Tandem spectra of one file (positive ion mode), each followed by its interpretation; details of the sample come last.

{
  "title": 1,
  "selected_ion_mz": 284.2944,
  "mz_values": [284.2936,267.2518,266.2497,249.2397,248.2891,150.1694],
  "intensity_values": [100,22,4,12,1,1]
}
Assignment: Ion formula probably C18H38NO+. This scan alone may not settle the call. It comes off at 31.8 min.

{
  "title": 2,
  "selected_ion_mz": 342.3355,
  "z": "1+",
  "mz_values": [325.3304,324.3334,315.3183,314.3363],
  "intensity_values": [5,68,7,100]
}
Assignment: Ion formula probably C21H44NO2+. It comes off at 31.9 min.

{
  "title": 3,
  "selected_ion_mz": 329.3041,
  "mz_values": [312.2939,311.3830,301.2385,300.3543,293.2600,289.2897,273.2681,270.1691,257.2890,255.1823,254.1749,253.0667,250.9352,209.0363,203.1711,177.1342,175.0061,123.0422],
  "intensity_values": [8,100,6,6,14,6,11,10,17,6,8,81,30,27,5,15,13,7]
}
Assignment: Ion formula probably C20H41O3+. Some main peaks are unassigned, so the spectrum may be mixed. It comes off at 32.1 min.

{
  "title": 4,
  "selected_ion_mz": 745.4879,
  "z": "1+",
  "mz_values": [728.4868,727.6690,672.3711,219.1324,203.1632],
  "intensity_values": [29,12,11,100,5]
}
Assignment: Ion formula probably C44H65N4O6+. Another ion of the same compound would help confirm this. It comes off at 32.0 min.

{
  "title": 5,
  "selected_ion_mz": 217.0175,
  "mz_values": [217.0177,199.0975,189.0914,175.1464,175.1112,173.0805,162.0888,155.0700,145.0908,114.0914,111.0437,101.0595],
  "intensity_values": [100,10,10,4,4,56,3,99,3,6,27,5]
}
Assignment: Low-mass fragments fit 111.0437 C6H7O2+. No formula scored well. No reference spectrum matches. It comes off at 32.1 min.

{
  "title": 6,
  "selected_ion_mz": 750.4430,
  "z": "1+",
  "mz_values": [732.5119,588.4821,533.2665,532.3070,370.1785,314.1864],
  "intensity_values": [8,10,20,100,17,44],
  "assignment": ["","","C34H38NaO4+","C34H41N2NaO2+•","",""]
}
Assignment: Ion C44H61N3NaO6+, likely [M+Na]+ of C44H61N3O6; structure open. This scan alone may not settle the call. Estimated probability 0.80. It comes off at 31.9 min.
Structure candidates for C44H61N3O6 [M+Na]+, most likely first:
- CC(C)(C)c1cc(Cn2c(=O)n(Cc3cc(C(C)(C)C)c(O)c(C(C)(C)C)c3)c(=O)n(Cc3cc(C(C)(C)C)c(O)c(C(C)(C)C)c3)c2=O)ccc1O: 0.17
- not listed: 0.83

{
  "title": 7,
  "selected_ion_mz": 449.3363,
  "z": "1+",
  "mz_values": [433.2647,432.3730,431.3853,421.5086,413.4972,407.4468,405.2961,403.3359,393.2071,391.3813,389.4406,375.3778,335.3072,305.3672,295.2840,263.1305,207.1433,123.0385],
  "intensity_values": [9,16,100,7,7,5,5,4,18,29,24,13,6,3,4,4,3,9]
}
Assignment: Ion formula probably C26H45N2O4+. This scan alone may not settle the call. Some main peaks are unassigned, so the spectrum may be mixed. It comes off at 32.1 min.

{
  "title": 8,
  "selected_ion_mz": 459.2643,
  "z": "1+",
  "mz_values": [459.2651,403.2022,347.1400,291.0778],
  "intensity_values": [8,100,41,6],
  "assignment": ["precursor","C23H32O4P+","C19H24O4P+","C15H16O4P+"]
}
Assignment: Ion formula probably C27H40O4P+. Estimated probability 0.54. It comes off at 31.7 min.

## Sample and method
Source: Homo sapiens
Instrument: LTQ Orbitrap Velos
Preparation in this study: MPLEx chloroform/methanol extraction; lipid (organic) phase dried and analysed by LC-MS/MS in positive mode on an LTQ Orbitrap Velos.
Method: lipidomics, positive mode
Treatment: MERS-CoV delta16 mutant infection
Time: 12 hours
Material: Calu-3 2B4 cells
Study: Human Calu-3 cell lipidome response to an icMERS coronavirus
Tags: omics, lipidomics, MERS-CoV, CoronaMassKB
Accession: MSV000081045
